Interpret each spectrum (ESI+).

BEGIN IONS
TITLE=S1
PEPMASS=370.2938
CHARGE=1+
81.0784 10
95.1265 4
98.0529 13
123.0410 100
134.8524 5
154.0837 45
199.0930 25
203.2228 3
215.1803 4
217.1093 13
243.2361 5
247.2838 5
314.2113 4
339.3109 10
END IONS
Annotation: Ion formula probably C21H40NO4+. Some main peaks are unassigned, so the spectrum may be mixed. RT 496 s.

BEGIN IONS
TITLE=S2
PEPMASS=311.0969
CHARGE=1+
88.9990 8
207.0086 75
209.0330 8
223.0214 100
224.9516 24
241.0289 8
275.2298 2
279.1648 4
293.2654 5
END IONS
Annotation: Reads as siloxane background ion. This scan alone may not settle the call. RT 493 s.

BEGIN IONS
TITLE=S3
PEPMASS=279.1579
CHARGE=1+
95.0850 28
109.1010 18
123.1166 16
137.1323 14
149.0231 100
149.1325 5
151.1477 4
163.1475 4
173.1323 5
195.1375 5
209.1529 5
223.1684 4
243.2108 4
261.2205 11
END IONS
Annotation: C16H23O4+; most likely C16H22O4 as [M+H]+. No structure assigned. This scan alone may not settle the call. RT 505 s.
Candidates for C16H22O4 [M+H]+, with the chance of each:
  Dibutyl phthalate, CCCCOC(=O)c1ccccc1C(=O)OCCCC, p=0.14
  Octyl hydrogen phthalate, CCCCCCCCOC(=O)c1ccccc1C(=O)O, p=0.04
  not listed, p=0.82

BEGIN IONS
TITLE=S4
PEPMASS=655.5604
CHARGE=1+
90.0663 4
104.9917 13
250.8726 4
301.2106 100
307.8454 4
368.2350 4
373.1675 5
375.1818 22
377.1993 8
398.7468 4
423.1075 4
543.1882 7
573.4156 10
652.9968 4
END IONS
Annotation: Ion formula probably C38H75N2O6+. This scan alone may not settle the call. RT 526 s.

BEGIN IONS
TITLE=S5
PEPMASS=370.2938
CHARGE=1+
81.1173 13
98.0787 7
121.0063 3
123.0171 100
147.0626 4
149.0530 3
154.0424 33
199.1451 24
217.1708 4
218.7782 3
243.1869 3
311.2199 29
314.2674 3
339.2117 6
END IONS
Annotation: Ion formula probably C21H40NO4+. RT 575 s.

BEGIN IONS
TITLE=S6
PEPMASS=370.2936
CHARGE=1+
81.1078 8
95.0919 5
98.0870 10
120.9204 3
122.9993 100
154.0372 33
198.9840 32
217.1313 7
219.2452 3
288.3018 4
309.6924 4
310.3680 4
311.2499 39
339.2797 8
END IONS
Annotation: Ion formula probably C21H40NO4+. This scan alone may not settle the call. Some main peaks are unassigned, so the spectrum may be mixed. RT 555 s.

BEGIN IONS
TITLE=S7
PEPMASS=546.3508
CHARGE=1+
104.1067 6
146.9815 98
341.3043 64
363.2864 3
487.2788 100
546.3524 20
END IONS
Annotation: Neutral losses: C3H9N to 487.2788. Likely the lipid LPC 18:0 (C26H54NO7P, [M+Na]+). RT 522 s.

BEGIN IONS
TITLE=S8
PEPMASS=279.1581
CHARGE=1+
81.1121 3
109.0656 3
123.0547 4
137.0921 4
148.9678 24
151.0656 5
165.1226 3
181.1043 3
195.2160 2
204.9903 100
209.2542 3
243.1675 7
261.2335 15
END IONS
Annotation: The ion is C16H23O4+. This scan alone may not settle the call. Some main peaks are unassigned, so the spectrum may be mixed. RT 497 s.

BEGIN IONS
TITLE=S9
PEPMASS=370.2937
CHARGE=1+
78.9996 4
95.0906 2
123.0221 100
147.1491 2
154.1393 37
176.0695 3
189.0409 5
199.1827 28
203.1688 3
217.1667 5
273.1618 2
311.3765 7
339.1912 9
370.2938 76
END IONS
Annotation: Ion formula probably C21H40NO4+. This scan alone may not settle the call. RT 514 s.

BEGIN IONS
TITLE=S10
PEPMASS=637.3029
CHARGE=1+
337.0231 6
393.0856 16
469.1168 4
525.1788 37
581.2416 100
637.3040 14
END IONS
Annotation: Neutral losses: C4H8 to 581.2416. Ion formula probably C33H51O8P2+. This ion alone may not settle the call. RT 473 s.

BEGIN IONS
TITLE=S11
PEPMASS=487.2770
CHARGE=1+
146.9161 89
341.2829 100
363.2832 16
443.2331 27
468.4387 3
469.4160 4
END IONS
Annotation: Ion formula probably C23H45NaO7P+. This scan alone may not settle the call. RT 542 s.

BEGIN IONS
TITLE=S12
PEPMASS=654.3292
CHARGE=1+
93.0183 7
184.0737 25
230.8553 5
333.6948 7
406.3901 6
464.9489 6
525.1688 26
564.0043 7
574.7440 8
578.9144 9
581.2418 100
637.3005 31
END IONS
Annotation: Ion formula probably C33H54NO8P2+. This scan alone may not settle the call. RT 474 s.

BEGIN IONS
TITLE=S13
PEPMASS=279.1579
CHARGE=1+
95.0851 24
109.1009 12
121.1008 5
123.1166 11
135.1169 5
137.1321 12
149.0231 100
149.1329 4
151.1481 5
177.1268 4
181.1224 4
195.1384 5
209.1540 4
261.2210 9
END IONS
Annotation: Peaks explained: 149.0231 C8H5O3+, 137.1321 C10H17+, 95.0851 C7H11+. C16H23O4+; most likely C16H22O4 as [M+H]+. No structure assigned. Class: Benzene and substituted derivatives. RT 515 s.
Candidates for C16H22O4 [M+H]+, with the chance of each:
  Dibutyl phthalate, CCCCOC(=O)c1ccccc1C(=O)OCCCC, p=0.30
  Diisobutyl phthalate, CC(C)COC(=O)c1ccccc1C(=O)OCC(C)C, p=0.10
  MEHP, CCCCC(CC)COC(=O)c1ccccc1C(=O)O, p=0.04
  not listed, p=0.56

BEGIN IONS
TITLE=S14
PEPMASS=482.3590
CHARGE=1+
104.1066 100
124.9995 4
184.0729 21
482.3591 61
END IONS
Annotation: Assigned ions: 184.0729 C5H15NO4P+, 104.1066 C5H14NO+. Likely the lipid LPC O-16:0 (C24H52NO6P, [M+H]+). RT 495 s.

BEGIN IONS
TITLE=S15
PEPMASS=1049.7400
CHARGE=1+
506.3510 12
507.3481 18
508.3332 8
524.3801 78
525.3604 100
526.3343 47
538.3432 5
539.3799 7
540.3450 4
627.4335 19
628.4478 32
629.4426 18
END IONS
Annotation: Ion formula probably C52H109N2O14P2+. The selected precursor is its M+2 isotope peak. RT 539 s.

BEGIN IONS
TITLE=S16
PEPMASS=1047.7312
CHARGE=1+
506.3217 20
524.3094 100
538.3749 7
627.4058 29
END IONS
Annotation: The ion is C52H109N2O14P2+. This scan alone may not settle the call. Some main peaks are unassigned, so the spectrum may be mixed. RT 549 s.

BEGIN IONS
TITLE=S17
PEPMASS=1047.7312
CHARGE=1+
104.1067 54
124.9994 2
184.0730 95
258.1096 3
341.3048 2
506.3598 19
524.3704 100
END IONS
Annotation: The ion is C52H109N2O14P2+. Class: Glycerophospholipids. RT 548 s.

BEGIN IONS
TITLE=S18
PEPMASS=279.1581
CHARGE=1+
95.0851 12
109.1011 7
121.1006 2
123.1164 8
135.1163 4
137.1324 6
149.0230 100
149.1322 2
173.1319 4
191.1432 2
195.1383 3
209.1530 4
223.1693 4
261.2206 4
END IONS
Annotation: Peaks explained: 149.0230 C8H5O3+, 95.0851 C7H11+. [M+H]+ of C16H22O4; a weak lead is Dibutyl phthalate, CCCCOC(=O)c1ccccc1C(=O)OCCCC or something close to it. Class: Benzene and substituted derivatives. RT 560 s.
Candidates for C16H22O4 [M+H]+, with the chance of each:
  Dibutyl phthalate, CCCCOC(=O)c1ccccc1C(=O)OCCCC, p=0.50
  Diisobutyl phthalate, CC(C)COC(=O)c1ccccc1C(=O)OCC(C)C, p=0.07
  MEHP, CCCCC(CC)COC(=O)c1ccccc1C(=O)O, p=0.05
  not listed, p=0.38

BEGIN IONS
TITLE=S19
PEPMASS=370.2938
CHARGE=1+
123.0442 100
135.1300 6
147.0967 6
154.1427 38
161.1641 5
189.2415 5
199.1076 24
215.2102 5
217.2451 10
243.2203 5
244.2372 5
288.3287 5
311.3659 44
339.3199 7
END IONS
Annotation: Ion formula probably C21H40NO4+. RT 564 s.

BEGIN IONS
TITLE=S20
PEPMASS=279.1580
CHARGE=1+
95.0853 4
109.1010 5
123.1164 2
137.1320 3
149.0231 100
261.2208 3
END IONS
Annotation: Assigned ions: 149.0231 C8H5O3+, 109.1010 C8H13+. [M+H]+ of C16H22O4; a weak lead is Dibutyl phthalate, CCCCOC(=O)c1ccccc1C(=O)OCCCC or something close to it. Class: Benzene and substituted derivatives. RT 568 s.
Candidates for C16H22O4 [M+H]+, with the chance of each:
  Dibutyl phthalate, CCCCOC(=O)c1ccccc1C(=O)OCCCC, p=0.52
  Diisobutyl phthalate, CC(C)COC(=O)c1ccccc1C(=O)OCC(C)C, p=0.07
  MEHP, CCCCC(CC)COC(=O)c1ccccc1C(=O)O, p=0.05
  not listed, p=0.36

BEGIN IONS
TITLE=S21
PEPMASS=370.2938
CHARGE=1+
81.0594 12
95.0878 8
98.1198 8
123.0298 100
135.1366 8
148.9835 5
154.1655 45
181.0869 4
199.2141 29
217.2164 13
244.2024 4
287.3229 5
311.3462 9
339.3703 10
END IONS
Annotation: Ion formula probably C21H40NO4+. Some main peaks are unassigned, so the spectrum may be mixed. RT 523 s.

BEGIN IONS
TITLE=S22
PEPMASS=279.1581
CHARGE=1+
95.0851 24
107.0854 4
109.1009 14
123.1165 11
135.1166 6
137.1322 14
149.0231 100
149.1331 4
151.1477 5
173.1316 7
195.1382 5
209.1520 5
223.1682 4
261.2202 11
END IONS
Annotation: C16H23O4+; most likely C16H22O4 as [M+H]+. No structure assigned. Class: Benzene and substituted derivatives. RT 497 s.
Candidates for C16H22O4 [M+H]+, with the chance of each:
  Dibutyl phthalate, CCCCOC(=O)c1ccccc1C(=O)OCCCC, p=0.30
  Diisobutyl phthalate, CC(C)COC(=O)c1ccccc1C(=O)OCC(C)C, p=0.10
  MEHP, CCCCC(CC)COC(=O)c1ccccc1C(=O)O, p=0.04
  not listed, p=0.56

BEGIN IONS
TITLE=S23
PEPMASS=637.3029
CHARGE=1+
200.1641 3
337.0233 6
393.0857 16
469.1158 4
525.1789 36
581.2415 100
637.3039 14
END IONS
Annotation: Neutral losses: C4H8 to 581.2415. Ion formula probably C33H51O8P2+. This ion alone may not settle the call. RT 489 s.

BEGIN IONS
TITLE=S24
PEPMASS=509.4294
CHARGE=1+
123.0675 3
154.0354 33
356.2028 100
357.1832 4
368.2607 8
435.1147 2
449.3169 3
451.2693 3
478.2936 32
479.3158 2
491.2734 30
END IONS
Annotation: Ion formula probably C30H57N2O4+. This scan alone may not settle the call. Some main peaks are unassigned, so the spectrum may be mixed. RT 565 s.

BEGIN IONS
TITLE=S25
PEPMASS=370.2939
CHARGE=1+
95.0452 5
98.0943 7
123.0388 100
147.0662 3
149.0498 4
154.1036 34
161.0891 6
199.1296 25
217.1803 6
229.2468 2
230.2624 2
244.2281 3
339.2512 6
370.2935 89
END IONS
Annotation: Ion formula probably C21H40NO4+. Some main peaks are unassigned, so the spectrum may be mixed. RT 534 s.

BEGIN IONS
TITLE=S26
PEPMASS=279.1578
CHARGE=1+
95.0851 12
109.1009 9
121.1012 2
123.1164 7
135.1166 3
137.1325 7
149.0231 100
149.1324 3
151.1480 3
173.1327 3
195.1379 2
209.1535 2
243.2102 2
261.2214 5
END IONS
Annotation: C16H23O4+; most likely C16H22O4 as [M+H]+. No structure assigned. RT 529 s.
Candidates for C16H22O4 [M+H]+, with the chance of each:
  Dibutyl phthalate, CCCCOC(=O)c1ccccc1C(=O)OCCCC, p=0.30
  Diisobutyl phthalate, CC(C)COC(=O)c1ccccc1C(=O)OCC(C)C, p=0.07
  MEHP, CCCCC(CC)COC(=O)c1ccccc1C(=O)O, p=0.05
  not listed, p=0.58

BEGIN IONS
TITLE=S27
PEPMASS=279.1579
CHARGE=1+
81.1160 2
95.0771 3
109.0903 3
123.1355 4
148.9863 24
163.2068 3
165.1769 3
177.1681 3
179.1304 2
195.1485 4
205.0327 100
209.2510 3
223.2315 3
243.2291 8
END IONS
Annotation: The ion is C16H23O4+. This scan alone may not settle the call. Some main peaks are unassigned, so the spectrum may be mixed. RT 506 s.

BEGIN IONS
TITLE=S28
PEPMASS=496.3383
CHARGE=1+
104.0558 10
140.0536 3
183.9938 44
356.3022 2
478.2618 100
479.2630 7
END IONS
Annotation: Ion formula probably C24H51NO7P+. Possibly formed in the source. Some main peaks are unassigned, so the spectrum may be mixed. RT 501 s.

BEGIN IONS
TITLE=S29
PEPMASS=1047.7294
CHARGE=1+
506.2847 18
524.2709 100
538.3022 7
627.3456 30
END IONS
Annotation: Ion formula probably C52H109N2O14P2+. This scan alone may not settle the call. Some main peaks are unassigned, so the spectrum may be mixed. RT 536 s.

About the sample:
Sample origin: Homo sapiens
Acquired on: LTQ Velos ETD
Study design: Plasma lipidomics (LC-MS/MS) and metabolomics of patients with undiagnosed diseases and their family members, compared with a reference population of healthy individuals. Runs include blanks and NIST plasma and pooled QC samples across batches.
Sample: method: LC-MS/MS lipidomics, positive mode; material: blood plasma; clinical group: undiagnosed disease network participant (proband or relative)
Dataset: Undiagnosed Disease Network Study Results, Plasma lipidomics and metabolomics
